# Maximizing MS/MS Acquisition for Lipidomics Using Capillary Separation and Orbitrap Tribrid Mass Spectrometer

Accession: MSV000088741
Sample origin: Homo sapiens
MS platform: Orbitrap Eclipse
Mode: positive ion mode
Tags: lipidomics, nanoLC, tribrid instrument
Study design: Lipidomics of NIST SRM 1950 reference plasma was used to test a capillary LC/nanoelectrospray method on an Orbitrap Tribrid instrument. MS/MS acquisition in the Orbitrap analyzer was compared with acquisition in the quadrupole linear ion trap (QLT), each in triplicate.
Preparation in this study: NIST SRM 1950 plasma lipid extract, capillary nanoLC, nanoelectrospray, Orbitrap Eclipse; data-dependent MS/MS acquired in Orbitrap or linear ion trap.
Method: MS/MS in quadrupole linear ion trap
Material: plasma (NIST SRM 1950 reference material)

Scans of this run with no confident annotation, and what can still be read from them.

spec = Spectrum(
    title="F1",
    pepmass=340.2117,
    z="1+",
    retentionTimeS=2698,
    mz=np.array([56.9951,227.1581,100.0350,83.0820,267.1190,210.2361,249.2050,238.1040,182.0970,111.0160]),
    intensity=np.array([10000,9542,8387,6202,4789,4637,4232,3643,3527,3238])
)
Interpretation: Best ion formula, uncertain: C18H30NO5+.

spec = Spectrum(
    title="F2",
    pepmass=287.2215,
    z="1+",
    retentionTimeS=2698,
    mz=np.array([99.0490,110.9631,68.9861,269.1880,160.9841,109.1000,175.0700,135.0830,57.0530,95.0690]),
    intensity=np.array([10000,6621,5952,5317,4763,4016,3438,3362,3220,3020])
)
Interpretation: Best ion formula, uncertain: C16H31O4+. Much of the strong signal is not assigned to this ion.

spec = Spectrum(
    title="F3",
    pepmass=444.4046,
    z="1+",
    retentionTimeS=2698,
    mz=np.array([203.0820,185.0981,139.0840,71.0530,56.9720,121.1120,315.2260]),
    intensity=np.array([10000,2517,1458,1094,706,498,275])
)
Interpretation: Ion formula C26H54NO4+; adduct and structure open. This scan alone may not settle the call. Much of the strong signal is not assigned to this ion.

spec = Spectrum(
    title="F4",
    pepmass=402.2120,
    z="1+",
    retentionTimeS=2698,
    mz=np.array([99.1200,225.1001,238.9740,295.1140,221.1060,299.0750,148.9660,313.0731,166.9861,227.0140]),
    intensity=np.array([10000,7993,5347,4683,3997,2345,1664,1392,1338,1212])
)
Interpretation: Reads as siloxane background ion. This scan alone may not settle the call. Estimated probability 0.93.

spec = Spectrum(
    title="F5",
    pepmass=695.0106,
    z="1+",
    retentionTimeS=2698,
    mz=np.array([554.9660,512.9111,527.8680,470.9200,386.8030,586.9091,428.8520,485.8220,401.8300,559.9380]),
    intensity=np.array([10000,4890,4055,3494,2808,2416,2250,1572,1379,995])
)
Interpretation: Reads as inorganic or metal-containing ion. Estimated probability 0.65.

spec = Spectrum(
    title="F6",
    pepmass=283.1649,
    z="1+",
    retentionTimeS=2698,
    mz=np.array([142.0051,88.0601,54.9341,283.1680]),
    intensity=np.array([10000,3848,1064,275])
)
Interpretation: Best ion formula, uncertain: C14H23N2O4+. This scan alone may not settle the call. Estimated probability 0.73.
Chance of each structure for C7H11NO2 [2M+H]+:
1-morpholin-4-ylprop-2-en-1-one, C=CC(=O)N1CCOCC1, p=0.24
something else, p=0.76

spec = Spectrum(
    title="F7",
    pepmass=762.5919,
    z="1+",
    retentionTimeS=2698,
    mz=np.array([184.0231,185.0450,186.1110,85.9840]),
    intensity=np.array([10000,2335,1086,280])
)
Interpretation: Tentatively the lipid PC 34:1 (C42H82NO8P, [M+H]+). The selected precursor is its M+2 isotope peak. Estimated probability 0.57.

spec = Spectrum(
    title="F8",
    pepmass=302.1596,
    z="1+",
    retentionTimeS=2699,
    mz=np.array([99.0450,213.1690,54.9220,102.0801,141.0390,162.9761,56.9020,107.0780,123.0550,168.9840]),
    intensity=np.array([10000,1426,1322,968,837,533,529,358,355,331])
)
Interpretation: Ion formula C14H24NO6+; adduct and structure open. This scan alone may not settle the call.
